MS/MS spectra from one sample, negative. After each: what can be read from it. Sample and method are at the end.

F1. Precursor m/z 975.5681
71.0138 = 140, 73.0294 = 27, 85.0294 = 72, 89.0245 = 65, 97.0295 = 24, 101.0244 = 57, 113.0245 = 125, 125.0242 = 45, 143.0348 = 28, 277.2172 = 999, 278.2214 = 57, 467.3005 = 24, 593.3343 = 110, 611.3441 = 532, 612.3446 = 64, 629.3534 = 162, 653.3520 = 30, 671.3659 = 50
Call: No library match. No formula scored well. Low-mass fragments fit 113.0245 C5H5O3-, 101.0244 C4H5O3-, 89.0245 C3H5O3-, 85.0294 C4H5O2-, 71.0138 C3H3O2-. Collision energy 27.5.

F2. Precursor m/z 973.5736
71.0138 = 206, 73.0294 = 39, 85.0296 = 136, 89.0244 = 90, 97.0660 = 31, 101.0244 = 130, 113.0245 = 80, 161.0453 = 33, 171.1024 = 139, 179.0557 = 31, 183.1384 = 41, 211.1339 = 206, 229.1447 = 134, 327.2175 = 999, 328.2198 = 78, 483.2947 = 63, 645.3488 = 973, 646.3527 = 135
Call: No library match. No formula scored well. Low-mass fragments fit 113.0245 C5H5O3-, 101.0244 C4H5O3-, 89.0244 C3H5O3-, 85.0296 C4H5O2-, 71.0138 C3H3O2-. Collision energy 27.5.

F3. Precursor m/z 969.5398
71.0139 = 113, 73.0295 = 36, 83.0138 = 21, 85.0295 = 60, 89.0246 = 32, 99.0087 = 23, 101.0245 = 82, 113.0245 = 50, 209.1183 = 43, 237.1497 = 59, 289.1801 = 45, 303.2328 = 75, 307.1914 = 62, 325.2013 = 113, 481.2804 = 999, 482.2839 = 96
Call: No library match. No formula scored well. Low-mass fragments fit 101.0245 C4H5O3-, 85.0295 C4H5O2-, 71.0139 C3H3O2-. Collision energy 27.5.

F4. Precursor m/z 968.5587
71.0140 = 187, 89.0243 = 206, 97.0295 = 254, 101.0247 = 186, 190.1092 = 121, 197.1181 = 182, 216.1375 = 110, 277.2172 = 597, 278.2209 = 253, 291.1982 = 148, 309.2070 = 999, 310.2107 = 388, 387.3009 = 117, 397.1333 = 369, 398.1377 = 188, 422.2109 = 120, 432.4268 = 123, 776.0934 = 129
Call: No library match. No formula scored well. Low-mass fragments fit 101.0247 C4H5O3-, 97.0295 C5H5O2-, 89.0243 C3H5O3-, 71.0140 C3H3O2-. Collision energy 27.5.

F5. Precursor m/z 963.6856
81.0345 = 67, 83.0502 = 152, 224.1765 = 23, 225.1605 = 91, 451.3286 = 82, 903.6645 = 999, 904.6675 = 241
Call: Tentative composition C50H91N8O10-. Collision energy 27.5.

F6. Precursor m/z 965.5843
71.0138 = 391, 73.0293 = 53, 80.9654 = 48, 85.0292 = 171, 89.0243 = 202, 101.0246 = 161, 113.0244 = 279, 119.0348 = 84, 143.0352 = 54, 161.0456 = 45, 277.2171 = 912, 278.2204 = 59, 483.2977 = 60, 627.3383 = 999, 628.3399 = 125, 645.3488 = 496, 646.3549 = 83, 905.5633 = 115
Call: Tentative composition C52H85O16-. Collision energy 27.5.

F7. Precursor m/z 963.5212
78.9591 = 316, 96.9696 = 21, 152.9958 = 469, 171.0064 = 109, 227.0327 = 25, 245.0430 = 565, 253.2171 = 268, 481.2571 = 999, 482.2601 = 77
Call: Tentative composition C44H85O18P2-. Likely class: Glycerophospholipids. Collision energy 27.5.

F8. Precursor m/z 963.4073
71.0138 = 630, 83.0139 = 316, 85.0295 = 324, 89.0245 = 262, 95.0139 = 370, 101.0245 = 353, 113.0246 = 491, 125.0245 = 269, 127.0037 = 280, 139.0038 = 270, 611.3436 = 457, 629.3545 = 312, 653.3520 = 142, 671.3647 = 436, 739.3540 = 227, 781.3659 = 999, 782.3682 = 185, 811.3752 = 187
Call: Tentative composition C44H67O23-. Collision energy 27.5.

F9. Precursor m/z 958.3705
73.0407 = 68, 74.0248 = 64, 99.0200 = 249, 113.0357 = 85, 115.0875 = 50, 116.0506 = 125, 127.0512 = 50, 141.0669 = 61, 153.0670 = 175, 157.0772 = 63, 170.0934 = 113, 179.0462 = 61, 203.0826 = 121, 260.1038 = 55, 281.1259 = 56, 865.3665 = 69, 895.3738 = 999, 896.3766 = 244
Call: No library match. No formula scored well. Low-mass fragments fit 170.0934 C7H12N3O2-, 153.0670 C7H9N2O2-, 116.0506 C8H6N-, 113.0357 C4H5N2O2-, 99.0200 C3H3N2O2-. Collision energy 27.5.

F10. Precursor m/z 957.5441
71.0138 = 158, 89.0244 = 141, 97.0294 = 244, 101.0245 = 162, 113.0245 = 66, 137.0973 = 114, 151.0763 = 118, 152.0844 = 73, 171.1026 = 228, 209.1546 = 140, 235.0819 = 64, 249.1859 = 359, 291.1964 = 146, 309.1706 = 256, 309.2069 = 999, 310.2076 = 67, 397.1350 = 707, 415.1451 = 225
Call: Tentative composition C49H81O18-. Collision energy 27.5.

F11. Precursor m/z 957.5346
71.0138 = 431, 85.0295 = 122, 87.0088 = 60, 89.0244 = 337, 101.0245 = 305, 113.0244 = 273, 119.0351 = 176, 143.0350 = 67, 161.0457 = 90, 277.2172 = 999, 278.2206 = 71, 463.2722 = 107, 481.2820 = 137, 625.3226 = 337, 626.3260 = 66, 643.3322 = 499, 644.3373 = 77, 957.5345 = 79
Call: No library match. No formula scored well. Low-mass fragments fit 113.0244 C5H5O3-, 101.0245 C4H5O3-, 89.0244 C3H5O3-, 85.0295 C4H5O2-, 71.0138 C3H3O2-. Collision energy 27.5.

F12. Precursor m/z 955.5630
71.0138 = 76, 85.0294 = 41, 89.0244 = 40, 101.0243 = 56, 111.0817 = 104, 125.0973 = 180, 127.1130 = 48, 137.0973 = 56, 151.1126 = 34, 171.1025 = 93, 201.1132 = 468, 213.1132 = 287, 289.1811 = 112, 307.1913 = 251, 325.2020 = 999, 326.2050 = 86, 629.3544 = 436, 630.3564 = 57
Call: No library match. No formula scored well. Low-mass fragments fit 137.0973 C9H13O-, 125.0973 C8H13O-, 111.0817 C7H11O-, 101.0243 C4H5O3-, 71.0138 C3H3O2-. Collision energy 27.5.

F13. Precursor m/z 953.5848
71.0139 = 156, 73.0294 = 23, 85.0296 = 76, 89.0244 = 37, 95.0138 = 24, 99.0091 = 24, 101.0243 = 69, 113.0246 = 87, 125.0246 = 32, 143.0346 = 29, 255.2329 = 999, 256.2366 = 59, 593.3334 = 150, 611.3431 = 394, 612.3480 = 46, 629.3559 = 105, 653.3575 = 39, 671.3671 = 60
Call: Tentative composition C51H85O16-. Collision energy 27.5.

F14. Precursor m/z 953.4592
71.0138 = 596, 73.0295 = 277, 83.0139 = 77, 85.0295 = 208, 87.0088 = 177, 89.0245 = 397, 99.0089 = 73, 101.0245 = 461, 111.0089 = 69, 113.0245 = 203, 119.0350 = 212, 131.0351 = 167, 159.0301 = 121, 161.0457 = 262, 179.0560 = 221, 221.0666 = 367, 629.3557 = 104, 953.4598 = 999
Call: Tentative composition C44H73O22-. Collision energy 27.5.

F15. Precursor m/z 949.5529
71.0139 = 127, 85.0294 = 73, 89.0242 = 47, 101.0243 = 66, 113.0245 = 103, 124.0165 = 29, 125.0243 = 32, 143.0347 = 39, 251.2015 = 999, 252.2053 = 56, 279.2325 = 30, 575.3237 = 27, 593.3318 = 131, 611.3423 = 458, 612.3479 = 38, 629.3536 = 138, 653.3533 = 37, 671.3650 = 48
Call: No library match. No formula scored well. Low-mass fragments fit 113.0245 C5H5O3-, 101.0243 C4H5O3-, 85.0294 C4H5O2-, 71.0139 C3H3O2-. Collision energy 27.5.

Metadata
Source given for the study: Lycium chinense
Instrument: Q Exactive
Title: Reference metabolome of Lycium chinense, several tissues, redundant spectra removed
